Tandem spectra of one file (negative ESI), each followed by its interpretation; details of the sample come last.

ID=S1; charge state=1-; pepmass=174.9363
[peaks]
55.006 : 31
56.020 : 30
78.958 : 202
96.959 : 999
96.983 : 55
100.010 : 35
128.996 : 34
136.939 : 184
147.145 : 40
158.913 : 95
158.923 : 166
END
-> Reads as inorganic or metal-containing ion. Confidence 0.80. Observed at 10.6 min. Collision energy 35.

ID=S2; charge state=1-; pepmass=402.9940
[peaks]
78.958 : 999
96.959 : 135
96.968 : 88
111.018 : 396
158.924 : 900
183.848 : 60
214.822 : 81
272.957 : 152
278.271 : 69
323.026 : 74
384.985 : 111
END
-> Precursor loses H2O to 384.985. The ion is C9H13N2O12P2-. Observed at 10.7 min. Collision energy 35.

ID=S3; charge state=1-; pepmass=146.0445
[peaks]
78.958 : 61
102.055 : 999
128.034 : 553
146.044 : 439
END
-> Precursor loses H2O to 128.034, CO2 to 102.055. Ion formula probably C5H8NO4-. This scan alone may not settle the call. Observed at 10.1 min. Collision energy 35.

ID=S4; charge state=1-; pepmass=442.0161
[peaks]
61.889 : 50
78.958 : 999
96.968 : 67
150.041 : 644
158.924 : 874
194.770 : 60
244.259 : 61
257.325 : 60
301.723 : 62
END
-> [M-H]- of C10H15N5O11P2, probably Guanosine diphosphate, Nc1nc(=O)c2ncn(C3OC(COP(=O)(O)OP(=O)(O)O)C(O)C3O)c2[nH]1. Observed at 10.7 min. Collision energy 35.

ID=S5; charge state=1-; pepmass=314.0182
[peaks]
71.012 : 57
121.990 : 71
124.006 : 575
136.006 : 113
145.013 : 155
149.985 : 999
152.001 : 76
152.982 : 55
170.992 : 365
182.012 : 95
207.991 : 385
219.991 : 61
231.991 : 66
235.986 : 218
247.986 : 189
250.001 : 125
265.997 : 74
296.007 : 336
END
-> Precursor loses H2O to 296.007. Ion formula probably C8H12NO10S-. This ion alone may not settle the call. Observed at 10.2 min. Collision energy 35.

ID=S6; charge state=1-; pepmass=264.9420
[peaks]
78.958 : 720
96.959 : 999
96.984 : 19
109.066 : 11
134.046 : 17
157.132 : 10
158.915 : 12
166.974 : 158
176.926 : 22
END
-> Reads as inorganic or metal-containing ion. Confidence 0.80. Observed at 10.6 min. Collision energy 35.

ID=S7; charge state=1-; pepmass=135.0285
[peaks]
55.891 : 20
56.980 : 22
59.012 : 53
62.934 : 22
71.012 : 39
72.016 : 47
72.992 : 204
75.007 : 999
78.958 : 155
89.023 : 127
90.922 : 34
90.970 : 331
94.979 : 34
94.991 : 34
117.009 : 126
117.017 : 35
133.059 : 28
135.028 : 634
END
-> Precursor loses CH2O2 to 89.023, C2H4O2 to 75.007. Observed at 10.3 min. Collision energy 35.

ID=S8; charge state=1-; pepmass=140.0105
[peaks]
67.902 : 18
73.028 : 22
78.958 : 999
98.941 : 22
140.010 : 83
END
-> Reads as inorganic or metal-containing ion. Confidence 0.65. Observed at 10.1 min. Collision energy 35.

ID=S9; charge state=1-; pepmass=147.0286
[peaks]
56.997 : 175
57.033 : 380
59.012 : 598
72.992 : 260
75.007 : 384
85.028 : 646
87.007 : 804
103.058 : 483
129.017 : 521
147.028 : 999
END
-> Precursor loses H2O to 129.017, C2H4O2 to 87.007. Observed at 10.1 min. Collision energy 35.

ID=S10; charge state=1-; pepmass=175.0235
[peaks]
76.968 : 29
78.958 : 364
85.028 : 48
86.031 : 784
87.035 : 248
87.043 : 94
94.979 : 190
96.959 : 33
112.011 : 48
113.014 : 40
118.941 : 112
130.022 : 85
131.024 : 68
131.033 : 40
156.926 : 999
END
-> Ion formula probably C6H7O6-. This spectrum alone may not be enough to confirm it. Some main peaks are unassigned, so the spectrum may be mixed. The spectrum may be mixed. Observed at 10.7 min. Collision energy 35.

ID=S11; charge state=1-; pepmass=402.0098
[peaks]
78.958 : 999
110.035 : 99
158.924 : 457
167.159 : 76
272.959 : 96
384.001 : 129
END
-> Precursor loses H2O to 384.001. The ion is C9H14N3O11P2-. This scan alone may not settle the call. Some main peaks are unassigned, so the spectrum may be mixed. Observed at 10.4 min. Collision energy 35.

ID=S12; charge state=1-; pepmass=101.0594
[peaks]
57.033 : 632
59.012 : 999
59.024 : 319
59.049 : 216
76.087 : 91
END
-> Precursor loses C2H2O to 59.049, C3H6 to 59.012. Observed at 10.4 min. Collision energy 35.

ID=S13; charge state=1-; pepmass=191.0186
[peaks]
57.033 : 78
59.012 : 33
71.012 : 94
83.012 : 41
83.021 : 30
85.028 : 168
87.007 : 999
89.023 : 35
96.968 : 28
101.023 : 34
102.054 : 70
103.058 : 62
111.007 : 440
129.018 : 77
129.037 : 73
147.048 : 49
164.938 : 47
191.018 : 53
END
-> Ion C6H7O7-, likely [M-H]- of C6H8O7; structure open. Observed at 10.2 min. Collision energy 35.

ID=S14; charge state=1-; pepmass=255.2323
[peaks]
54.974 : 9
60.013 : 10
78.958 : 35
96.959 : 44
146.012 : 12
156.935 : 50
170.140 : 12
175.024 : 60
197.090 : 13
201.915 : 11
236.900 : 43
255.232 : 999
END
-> The ion is C16H31O2-. Observed at 10.5 min. Collision energy 35.

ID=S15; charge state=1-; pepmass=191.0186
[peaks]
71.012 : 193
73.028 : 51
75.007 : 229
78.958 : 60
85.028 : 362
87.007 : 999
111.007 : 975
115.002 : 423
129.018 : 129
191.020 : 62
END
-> [M-H]- of C6H8O7; best candidate, uncertain: Citric acid, O=C(O)CC(O)(CC(=O)O)C(=O)O. Observed at 10.6 min. Collision energy 35.

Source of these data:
Species: Mus musculus
Mass spectrometer: Thermo Q Exactive Orbitrap
Time: embryonic day 12
Treatment: 13C-glucose infusion of dam for 3 hours
Material: fetal heart
Health: diabetic pregnancy (hyperglycemic)
Genotype: Akita diabetic dam
Study: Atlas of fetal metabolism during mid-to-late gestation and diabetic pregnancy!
